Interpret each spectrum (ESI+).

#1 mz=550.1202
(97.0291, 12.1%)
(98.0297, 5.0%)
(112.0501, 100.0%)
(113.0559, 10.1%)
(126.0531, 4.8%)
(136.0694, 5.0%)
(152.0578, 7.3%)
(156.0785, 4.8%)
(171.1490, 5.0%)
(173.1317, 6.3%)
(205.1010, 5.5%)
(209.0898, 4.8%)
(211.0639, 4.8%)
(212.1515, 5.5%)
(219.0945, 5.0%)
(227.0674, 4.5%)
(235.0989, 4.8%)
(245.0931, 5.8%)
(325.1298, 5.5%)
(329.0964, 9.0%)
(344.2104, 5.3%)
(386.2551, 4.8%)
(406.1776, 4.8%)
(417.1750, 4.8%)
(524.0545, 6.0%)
Best ion formula, uncertain: C18H25N5O13P+. This scan alone may not settle the call. (p = 0.60). Observed at 832 s.
Chance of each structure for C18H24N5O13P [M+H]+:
- Nc1ccn(C2OC(CO)C(OP(=O)(O)OCC3OC(n4ccc(=O)[nH]c4=O)C(O)C3O)C2O)c(=O)n1, p=0.23
- Nc1ccn(C2OC(COP(=O)(O)OC3C(CO)OC(n4ccc(=O)[nH]c4=O)C3O)C(O)C2O)c(=O)n1, p=0.16
- Nc1ccn(C2OC(COP(=O)(O)OC3C(O)C(CO)OC3n3ccc(=O)[nH]c3=O)C(O)C2O)c(=O)n1, p=0.03
- other, p=0.58

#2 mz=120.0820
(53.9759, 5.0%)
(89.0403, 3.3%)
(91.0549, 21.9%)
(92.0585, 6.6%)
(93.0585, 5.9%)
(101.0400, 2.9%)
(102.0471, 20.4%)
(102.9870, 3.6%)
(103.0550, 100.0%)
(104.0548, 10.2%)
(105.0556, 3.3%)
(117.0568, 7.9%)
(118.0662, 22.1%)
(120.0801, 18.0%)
Neutral losses: NH3 to 103.0550. The ion is C8H10N+. This scan alone may not settle the call. (p = 0.98). Observed at 855 s.

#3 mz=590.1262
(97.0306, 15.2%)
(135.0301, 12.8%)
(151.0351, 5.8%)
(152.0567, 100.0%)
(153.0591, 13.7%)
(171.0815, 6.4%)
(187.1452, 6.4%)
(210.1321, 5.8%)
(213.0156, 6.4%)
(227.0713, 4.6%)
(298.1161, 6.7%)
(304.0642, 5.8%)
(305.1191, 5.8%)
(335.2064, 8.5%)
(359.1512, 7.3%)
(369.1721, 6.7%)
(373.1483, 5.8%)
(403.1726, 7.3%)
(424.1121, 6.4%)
[M+H]+ of C19H24N7O13P; a weak lead is Nc1nc2c(ncn2C2OC(COP(=O)(O)OCC3OC(n4ccc(=O)[nH]c4=O)C(O)C3O)C(O)C2O)c(=O)[nH]1 or something close to it. Likely class: Purine nucleotides. (p = 0.51). Observed at 856 s.
Chance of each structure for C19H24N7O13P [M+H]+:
- Nc1nc2c(ncn2C2OC(CO)C(OP(=O)(O)OCC3OC(n4ccc(=O)[nH]c4=O)C(O)C3O)C2O)c(=O)[nH]1, p=0.10
- N=c1nc(O)c2ncn(C3OC(COP(=O)(O)OC4C(O)C(CO)OC4n4ccc(O)nc4=O)C(O)C3O)c2[nH]1, p=0.06
- Nc1nc2c(ncn2C2OC(COP(=O)(O)OC3C(CO)OC(n4ccc(=O)[nH]c4=O)C3O)C(O)C2O)c(=O)[nH]1, p=0.05
- Nc1nc2c(ncn2C2OC(COP(=O)(O)OCC3OC(n4ccc(=O)[nH]c4=O)C(O)C3O)C(O)C2O)c(=O)[nH]1, p=0.04
- other, p=0.75

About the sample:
Organism or sample type: Pseudomonas aeruginosa
Mass spectrometer: maXis
Preparation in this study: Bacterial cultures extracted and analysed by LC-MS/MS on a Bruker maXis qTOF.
Genotype: phzF2 transposon insertion mutant
Strain: PAO1 phzF2 transposon mutant
Data set: Paeruginosa PAO1 - PhzF2 metabolomics
